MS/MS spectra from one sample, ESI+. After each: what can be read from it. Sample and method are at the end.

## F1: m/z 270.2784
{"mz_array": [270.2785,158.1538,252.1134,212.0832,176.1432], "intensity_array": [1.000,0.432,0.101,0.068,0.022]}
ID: Low-mass fragments fit 158.1538 C9H20NO+. It comes off at 394 s.

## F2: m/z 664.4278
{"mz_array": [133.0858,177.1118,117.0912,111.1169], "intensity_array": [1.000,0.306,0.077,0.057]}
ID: Low-mass fragments fit 133.0858 C6H13O3+, 117.0912 C6H13O2+, 111.1169 C8H15+. Possible markers: 133.0858 (polyethylene glycol unit). It comes off at 406 s.

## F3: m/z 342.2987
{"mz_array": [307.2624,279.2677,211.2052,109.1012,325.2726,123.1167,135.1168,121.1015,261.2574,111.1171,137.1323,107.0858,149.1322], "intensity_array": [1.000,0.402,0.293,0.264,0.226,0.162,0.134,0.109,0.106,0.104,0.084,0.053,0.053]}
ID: Low-mass fragments fit 137.1323 C10H17+, 135.1168 C10H15+, 123.1167 C9H15+, 111.1171 C8H15+, 109.1012 C8H13+, 107.0858 C8H11+. It comes off at 406 s.

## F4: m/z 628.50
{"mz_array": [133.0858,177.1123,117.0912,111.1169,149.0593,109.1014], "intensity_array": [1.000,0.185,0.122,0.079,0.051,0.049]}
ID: Low-mass fragments fit 133.0858 C6H13O3+, 117.0912 C6H13O2+, 111.1169 C8H15+. Possible markers: 133.0858 (polyethylene glycol unit). It comes off at 409 s.

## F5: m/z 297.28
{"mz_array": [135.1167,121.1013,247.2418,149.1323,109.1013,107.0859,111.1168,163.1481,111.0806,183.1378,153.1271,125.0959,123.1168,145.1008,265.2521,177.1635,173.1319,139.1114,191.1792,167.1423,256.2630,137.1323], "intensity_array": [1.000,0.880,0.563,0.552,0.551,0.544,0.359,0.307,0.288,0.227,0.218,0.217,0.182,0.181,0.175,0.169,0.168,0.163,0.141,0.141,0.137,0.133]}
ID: Low-mass fragments fit 153.1271 C10H17O+, 139.1114 C9H15O+, 137.1323 C10H17+, 125.0959 C8H13O+, 123.1168 C9H15+, 111.1168 C8H15+, 111.0806 C7H11O+, 109.1013 C8H13+. It comes off at 418 s.

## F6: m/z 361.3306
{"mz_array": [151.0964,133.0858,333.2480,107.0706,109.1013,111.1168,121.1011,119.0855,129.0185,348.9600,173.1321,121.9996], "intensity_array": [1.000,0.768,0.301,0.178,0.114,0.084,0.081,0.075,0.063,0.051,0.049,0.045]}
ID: Low-mass fragments fit 151.0964 C6H15O4+, 133.0858 C6H13O3+, 129.0185 C5H5O4+, 119.0855 C9H11+, 111.1168 C8H15+, 109.1013 C8H13+, 107.0706 C4H11O3+. Possible markers: 133.0858 (polyethylene glycol unit). It comes off at 419 s.

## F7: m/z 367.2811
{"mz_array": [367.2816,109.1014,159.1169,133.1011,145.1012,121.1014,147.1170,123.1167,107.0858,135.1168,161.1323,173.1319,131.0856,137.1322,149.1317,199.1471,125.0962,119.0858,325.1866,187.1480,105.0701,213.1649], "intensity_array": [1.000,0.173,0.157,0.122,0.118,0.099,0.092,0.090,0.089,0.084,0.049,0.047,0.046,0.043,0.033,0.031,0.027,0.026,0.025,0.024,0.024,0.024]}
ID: Low-mass fragments fit 161.1323 C12H17+, 159.1169 C12H15+, 149.1317 C11H17+, 147.1170 C11H15+, 145.1012 C11H13+, 137.1322 C10H17+, 135.1168 C10H15+, 133.1011 C10H13+, 131.0856 C10H11+, 125.0962 C8H13O+, 123.1167 C9H15+, 119.0858 C9H11+, 109.1014 C8H13+, 107.0858 C8H11+, 105.0701 C8H9+. It comes off at 419 s.

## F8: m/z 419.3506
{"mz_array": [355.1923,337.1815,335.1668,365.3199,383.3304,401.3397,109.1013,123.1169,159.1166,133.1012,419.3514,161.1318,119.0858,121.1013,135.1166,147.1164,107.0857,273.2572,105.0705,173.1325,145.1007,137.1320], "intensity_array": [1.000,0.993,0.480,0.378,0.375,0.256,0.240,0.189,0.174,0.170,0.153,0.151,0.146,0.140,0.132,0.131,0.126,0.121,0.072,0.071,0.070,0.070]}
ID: Low-mass fragments fit 173.1325 C13H17+, 161.1318 C12H17+, 159.1166 C12H15+, 147.1164 C11H15+, 145.1007 C11H13+, 137.1320 C10H17+, 135.1166 C10H15+, 133.1012 C10H13+, 123.1169 C9H15+, 119.0858 C9H11+, 109.1013 C8H13+, 107.0857 C8H11+, 105.0705 C8H9+. It comes off at 426 s.

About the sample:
Listed for the study as a whole: Homo sapiens, Felis catus
MS platform: qExactive
Sample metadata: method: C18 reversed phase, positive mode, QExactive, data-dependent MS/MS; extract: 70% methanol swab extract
Study: Fermentation Festival Samples GNPS
